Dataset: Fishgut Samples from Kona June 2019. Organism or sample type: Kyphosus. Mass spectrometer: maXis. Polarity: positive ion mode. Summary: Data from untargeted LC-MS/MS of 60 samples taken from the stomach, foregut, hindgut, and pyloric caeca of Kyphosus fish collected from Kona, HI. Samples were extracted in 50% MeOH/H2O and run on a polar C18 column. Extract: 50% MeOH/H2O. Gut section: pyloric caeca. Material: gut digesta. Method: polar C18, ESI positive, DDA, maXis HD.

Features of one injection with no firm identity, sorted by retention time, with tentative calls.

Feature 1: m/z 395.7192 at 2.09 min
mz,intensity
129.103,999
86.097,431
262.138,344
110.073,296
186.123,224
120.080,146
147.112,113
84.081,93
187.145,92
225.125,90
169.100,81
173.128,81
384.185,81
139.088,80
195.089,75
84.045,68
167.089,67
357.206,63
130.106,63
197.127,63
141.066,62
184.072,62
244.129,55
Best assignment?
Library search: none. No formula scored well. Fragments with one fitting formula: 86.097 C5H12N+, 84.081 C5H10N+, 84.045 C4H6NO+.

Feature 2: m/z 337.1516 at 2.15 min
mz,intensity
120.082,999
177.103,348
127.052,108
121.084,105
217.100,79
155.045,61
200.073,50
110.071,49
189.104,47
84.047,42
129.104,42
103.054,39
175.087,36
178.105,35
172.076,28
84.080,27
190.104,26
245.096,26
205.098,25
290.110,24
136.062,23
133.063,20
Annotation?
Likely formula C15H20N4O5 ([M+H]+, ion C15H21N4O5+). A better scan would help confirm this.
Peaks: m/z 110.071 C5H8N3+; m/z 127.052 C5H7N2O2+; m/z 155.045 C6H7N2O3+ (loss of C9H14N2O2); m/z 177.103 C10H13N2O+ (loss of C5H8N2O4); m/z 189.104 C11H13N2O+ (loss of C4H8N2O4); m/z 200.073 C12H10NO2+ (loss of C3H11N3O3)

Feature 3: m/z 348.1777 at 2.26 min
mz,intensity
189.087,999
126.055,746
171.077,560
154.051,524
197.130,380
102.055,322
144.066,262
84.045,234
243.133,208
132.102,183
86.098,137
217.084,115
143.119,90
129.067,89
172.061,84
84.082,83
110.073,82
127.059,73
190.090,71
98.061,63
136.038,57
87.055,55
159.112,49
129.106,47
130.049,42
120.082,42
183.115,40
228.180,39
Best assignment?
Tentatively Ser-Glu-Ile, CCC(C)C(NC(=O)C(CCC(=O)O)NC(=O)C(N)CO)C(=O)O or a related isomer (C14H25N3O7, [M+H]+).
Peaks: m/z 84.045 C4H6NO+; m/z 84.082 C5H10N+; m/z 86.098 C5H12N+; m/z 87.055 C3H7N2O+; m/z 98.061 C5H8NO+; m/z 102.055 C4H8NO2+; m/z 126.055 C6H8NO2+; m/z 129.067 C5H9N2O2+; m/z 130.049 C5H8NO3+; m/z 132.102 C6H14NO2+; m/z 143.119 C7H15N2O+; m/z 144.066 C6H10NO3+; m/z 154.051 C7H8NO3+ (loss of C7H18N2O4); m/z 171.077 C7H11N2O3+ (loss of C7H15NO4); m/z 172.061 C7H10NO4+ (loss of C7H16N2O3); m/z 183.115 C9H15N2O2+ (loss of C5H11NO5); m/z 189.087 C7H13N2O4+ (loss of C7H13NO3); m/z 197.130 C10H17N2O2+ (loss of C4H9NO5); m/z 217.084 C8H13N2O5+ (loss of C6H13NO2)
Ranked candidates for C14H25N3O7 [M+H]+: Ser-Glu-Leu, CC(C)CC(NC(=O)C(CCC(=O)O)NC(=O)C(N)CO)C(=O)O (0.12); Ser-Glu-Ile, CCC(C)C(NC(=O)C(CCC(=O)O)NC(=O)C(N)CO)C(=O)O (0.10); not listed (0.78)

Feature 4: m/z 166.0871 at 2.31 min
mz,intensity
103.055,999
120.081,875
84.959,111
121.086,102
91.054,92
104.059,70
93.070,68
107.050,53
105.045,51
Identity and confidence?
[M+H]+ of C9H11NO2; probably Phenylalanine, NC(Cc1ccccc1)C(=O)O or a near isomer.
Peaks: m/z 91.054 C7H7+ (loss of C2H5NO2); m/z 93.070 C7H9+ (loss of C2H3NO2); m/z 103.055 C8H7+ (loss of CH5NO2); m/z 107.050 C7H7O+ (loss of C2H5NO)
Ranked candidates for C9H11NO2 [M+H]+: Phenylalanine, NC(Cc1ccccc1)C(=O)O (0.46); not listed (0.54)

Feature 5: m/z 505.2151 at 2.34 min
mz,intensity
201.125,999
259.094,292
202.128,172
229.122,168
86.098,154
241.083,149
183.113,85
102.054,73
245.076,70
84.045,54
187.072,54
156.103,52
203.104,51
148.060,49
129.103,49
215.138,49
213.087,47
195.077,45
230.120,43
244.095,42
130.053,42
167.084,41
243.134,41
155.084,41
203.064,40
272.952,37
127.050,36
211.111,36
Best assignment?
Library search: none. No formula scored well. Fragments with one fitting formula: 86.098 C5H12N+, 84.045 C4H6NO+.

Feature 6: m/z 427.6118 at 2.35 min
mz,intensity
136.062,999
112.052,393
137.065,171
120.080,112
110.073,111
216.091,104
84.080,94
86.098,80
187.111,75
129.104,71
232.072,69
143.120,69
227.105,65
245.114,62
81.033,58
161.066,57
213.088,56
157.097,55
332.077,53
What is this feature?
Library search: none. No formula scored well. Fragments with one fitting formula: 86.098 C5H12N+, 84.080 C5H10N+.

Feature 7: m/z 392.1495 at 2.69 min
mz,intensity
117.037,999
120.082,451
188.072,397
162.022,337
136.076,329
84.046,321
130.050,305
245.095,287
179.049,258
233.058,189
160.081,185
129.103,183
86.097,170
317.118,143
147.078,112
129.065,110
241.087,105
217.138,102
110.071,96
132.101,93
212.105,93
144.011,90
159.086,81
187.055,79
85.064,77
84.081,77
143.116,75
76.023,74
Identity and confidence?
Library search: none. Tentative formulas, best first: C15H26N3O7S+ 0.14. Losses from the precursor: C2H5NO2 to 317.118. Fragments with one fitting formula: 86.097 C5H12N+, 84.081 C5H10N+, 84.046 C4H6NO+.

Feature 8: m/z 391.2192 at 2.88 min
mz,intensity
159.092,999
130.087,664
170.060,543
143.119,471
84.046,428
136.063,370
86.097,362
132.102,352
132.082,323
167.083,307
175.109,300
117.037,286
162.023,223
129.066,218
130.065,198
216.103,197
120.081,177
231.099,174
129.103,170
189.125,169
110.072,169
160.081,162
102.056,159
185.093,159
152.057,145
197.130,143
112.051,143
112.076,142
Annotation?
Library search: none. No formula scored well. Fragments with one fitting formula: 159.092 C10H11N2+, 132.082 C9H10N+, 129.066 C5H9N2O2+, 102.056 C4H8NO2+, 86.097 C5H12N+, 84.046 C4H6NO+.
